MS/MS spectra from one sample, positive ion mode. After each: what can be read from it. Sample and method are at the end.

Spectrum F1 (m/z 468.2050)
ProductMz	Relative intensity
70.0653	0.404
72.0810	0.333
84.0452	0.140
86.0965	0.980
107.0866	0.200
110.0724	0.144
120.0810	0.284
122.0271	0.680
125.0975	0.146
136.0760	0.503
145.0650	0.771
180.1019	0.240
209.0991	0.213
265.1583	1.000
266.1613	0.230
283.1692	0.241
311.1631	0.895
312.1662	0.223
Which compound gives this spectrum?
Ranked ion formulas (unconfirmed): C23H34NO7S+ (score 0.16, explains 90%). Small ions: 120.0810 C8H10N+, 107.0866 C8H11+, 86.0965 C5H12N+, 84.0452 C4H6NO+, 72.0810 C4H10N+, 70.0653 C4H8N+. Elutes at 2.7 min.

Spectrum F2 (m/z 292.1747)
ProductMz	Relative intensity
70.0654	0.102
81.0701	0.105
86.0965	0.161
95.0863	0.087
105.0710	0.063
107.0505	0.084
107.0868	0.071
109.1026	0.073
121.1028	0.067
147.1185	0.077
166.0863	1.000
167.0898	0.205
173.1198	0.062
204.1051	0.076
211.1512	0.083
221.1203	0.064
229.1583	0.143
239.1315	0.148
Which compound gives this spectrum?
Ranked ion formulas (unconfirmed): C13H26NO6+ (score 0.09, explains 31%). Small ions: 105.0710 C8H9+, 95.0863 C7H11+, 86.0965 C5H12N+, 81.0701 C6H9+, 70.0654 C4H8N+. Elutes at 2.6 min.

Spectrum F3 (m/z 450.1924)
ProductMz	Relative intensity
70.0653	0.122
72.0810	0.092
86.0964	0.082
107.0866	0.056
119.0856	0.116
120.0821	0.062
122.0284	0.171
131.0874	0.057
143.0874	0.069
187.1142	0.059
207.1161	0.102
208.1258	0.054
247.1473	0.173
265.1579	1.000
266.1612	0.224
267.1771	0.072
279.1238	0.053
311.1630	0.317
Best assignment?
Small ions: 119.0856 C9H11+, 107.0866 C8H11+, 86.0964 C5H12N+, 72.0810 C4H10N+, 70.0653 C4H8N+. Elutes at 1.7 min.

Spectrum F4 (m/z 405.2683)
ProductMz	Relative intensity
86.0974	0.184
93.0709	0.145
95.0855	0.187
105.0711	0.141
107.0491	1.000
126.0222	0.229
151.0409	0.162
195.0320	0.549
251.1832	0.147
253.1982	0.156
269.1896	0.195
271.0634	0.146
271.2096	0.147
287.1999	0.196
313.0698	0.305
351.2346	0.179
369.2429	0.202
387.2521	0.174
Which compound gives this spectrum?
Small ions: 95.0855 C7H11+, 93.0709 C7H9+, 86.0974 C5H12N+. Elutes at 3.0 min.

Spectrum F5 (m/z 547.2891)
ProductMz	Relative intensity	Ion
70.0654	0.741	C4H8N+
72.0811	0.474	C4H10N+
74.0607	0.077	C3H8NO+
84.0816	0.069	C5H10N+
86.0965	0.885	C5H12N+
110.0728	0.213
120.0809	0.500	C8H10N+
123.0451	0.079	C7H7O2+
126.0222	0.321
136.0778	0.197
159.0933	0.070
180.1043	0.204
208.0658	0.092
213.1256	0.123	C13H15N3+•
213.1633	0.140	C16H21+
343.1653	1.000	C19H23N2O4+
344.1747	0.152	C19H24N2O4+•
466.2436	0.180	C25H32N5O4+ (CH7NO3 lost)
Identity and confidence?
C26H39N6O7+; most likely C26H38N6O7 as [M+H]+. No structure assigned. Estimated probability 0.89. Elutes at 2.8 min.

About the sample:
Organism or sample type: Mus musculus
Instrument: Q-Exactive
Study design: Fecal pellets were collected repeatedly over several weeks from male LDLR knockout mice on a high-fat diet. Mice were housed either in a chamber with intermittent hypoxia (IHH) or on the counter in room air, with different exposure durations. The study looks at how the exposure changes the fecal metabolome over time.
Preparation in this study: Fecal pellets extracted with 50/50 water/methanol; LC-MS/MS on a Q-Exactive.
Sample metadata: medium: high-fat diet; material: feces; genotype: LDLR knockout; time: collection 5; latitude and longitude as deposited: 32.84 N, 117.26 W; cage: 2; extract: 50/50 water/methanol; treatment: intermittent hypoxia (IHH); setting: In chamber; dose: 8 weeks
Title: Mouse Fecal Metabolites
Accession: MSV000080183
